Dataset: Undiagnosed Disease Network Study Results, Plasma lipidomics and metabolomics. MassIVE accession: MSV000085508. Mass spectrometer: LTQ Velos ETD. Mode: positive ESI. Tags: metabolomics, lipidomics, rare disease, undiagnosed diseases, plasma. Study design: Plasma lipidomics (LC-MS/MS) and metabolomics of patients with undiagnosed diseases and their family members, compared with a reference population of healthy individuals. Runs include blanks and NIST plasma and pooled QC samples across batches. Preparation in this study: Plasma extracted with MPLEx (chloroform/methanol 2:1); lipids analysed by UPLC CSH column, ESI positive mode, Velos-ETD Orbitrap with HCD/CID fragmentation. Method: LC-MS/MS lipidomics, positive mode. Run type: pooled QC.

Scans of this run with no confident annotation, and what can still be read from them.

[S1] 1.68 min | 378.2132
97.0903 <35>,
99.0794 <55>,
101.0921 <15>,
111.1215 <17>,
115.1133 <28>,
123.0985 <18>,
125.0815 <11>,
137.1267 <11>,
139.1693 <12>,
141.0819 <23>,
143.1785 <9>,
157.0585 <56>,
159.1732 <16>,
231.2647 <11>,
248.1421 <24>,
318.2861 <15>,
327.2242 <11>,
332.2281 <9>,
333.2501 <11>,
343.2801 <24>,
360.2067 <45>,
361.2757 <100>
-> Ion formula probably C17H32NO8+. This scan alone may not settle the call. Some main peaks are unassigned, so the spectrum may be mixed.

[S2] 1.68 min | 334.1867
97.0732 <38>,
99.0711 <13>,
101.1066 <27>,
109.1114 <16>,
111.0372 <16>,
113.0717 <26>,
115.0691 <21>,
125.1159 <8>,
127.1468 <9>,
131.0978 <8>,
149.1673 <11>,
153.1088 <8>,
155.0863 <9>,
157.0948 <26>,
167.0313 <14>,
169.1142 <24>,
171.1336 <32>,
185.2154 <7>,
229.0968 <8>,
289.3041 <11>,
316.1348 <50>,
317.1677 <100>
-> Fragments with one fitting formula: 113.0717 C5H9N2O+, 101.1066 C5H13N2+.

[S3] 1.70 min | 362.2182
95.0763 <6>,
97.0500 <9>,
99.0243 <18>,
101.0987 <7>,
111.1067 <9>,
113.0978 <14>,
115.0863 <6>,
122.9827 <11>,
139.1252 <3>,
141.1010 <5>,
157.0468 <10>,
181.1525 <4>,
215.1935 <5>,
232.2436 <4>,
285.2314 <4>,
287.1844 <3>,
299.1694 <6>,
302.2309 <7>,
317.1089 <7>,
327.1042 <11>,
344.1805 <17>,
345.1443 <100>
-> Ion formula C17H32NO7+; adduct and structure open. This scan alone may not settle the call. Some main peaks are unassigned, so the spectrum may be mixed.

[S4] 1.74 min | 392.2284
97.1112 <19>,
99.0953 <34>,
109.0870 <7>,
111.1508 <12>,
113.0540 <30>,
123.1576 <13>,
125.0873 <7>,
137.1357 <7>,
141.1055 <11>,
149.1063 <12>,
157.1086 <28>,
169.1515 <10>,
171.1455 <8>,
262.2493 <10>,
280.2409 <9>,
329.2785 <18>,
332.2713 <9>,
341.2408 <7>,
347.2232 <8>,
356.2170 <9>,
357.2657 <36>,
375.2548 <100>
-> Ion formula probably C19H30N5O4+. This scan alone may not settle the call. Some main peaks are unassigned, so the spectrum may be mixed.

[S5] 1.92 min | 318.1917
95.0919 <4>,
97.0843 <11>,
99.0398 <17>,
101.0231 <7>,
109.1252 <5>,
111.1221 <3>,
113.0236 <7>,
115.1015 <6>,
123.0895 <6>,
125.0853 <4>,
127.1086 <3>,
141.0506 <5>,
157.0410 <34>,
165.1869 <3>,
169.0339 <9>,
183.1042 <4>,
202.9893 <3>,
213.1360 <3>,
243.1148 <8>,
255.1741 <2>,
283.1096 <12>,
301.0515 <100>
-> Ion formula C15H28NO6+; adduct and structure open. This scan alone may not settle the call. Some main peaks are unassigned, so the spectrum may be mixed.

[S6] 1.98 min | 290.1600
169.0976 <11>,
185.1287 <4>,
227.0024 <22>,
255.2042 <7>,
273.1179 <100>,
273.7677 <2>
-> Ion formula C13H24NO6+; adduct and structure open. This scan alone may not settle the call. Some main peaks are unassigned, so the spectrum may be mixed.

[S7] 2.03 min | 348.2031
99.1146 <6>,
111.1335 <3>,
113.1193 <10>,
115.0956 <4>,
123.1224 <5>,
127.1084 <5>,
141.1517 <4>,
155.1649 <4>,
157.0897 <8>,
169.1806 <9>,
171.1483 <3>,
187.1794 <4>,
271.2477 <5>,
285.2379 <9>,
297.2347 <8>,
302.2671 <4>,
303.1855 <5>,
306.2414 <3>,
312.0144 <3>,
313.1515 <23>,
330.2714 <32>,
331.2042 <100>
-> Ion formula probably C16H30NO7+. This scan alone may not settle the call. Some main peaks are unassigned, so the spectrum may be mixed.

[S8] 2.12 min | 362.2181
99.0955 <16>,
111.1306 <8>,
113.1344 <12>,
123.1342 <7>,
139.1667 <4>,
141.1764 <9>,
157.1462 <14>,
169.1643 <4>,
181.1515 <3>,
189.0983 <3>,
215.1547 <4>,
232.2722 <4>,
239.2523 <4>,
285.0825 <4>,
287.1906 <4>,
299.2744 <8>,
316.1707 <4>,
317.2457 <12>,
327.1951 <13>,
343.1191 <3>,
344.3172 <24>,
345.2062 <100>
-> Ion formula probably C17H32NO7+. This scan alone may not settle the call. Some main peaks are unassigned, so the spectrum may be mixed.

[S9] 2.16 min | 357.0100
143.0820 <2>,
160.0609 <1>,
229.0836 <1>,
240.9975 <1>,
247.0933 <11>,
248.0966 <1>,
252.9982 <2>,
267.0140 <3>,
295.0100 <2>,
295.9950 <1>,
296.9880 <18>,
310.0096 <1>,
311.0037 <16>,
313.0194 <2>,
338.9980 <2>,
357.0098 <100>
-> Losses from the precursor: CH2O2 to 311.0037, C2H4O2 to 296.9880.

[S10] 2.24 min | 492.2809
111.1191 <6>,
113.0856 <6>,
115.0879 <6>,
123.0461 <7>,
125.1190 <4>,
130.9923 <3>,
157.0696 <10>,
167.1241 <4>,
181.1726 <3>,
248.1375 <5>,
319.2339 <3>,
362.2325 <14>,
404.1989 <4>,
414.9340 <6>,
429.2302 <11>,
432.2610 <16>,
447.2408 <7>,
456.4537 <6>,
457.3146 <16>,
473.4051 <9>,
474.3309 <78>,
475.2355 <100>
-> Ion formula C23H42NO10+; adduct and structure open. This scan alone may not settle the call. Some main peaks are unassigned, so the spectrum may be mixed.

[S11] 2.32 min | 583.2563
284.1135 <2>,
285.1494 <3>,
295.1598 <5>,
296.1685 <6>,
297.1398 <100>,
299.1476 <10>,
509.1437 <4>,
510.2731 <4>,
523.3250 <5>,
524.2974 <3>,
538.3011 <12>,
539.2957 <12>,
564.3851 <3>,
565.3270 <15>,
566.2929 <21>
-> Ion formula C33H35N4O6+; adduct and structure open. This scan alone may not settle the call. Estimated probability 0.90.
Peak formulas, by exact mass: 297.1398 = C21H17N2+; 299.1476 = C13H21N3O5+•

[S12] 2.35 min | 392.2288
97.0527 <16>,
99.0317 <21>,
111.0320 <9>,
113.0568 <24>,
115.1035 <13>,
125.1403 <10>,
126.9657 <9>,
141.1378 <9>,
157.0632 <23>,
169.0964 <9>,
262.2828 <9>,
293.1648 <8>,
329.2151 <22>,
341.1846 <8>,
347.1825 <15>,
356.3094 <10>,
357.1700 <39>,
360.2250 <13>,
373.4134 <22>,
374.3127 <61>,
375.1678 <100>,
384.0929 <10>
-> Ion formula probably C18H34NO8+. This scan alone may not settle the call. Some main peaks are unassigned, so the spectrum may be mixed.

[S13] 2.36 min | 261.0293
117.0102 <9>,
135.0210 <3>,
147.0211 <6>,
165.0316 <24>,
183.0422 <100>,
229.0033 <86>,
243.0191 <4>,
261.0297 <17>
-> Likely metal adduct ion. Estimated probability 0.72.

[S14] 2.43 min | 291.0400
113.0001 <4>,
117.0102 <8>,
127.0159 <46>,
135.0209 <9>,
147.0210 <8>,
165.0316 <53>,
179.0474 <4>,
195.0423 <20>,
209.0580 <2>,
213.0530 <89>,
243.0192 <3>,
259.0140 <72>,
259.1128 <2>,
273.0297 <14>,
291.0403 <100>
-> Likely metal adduct ion. Estimated probability 0.50.

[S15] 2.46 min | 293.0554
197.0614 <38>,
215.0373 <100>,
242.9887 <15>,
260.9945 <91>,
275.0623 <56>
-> Likely inorganic or metal-containing ion. This scan alone may not settle the call. Estimated probability 0.78.
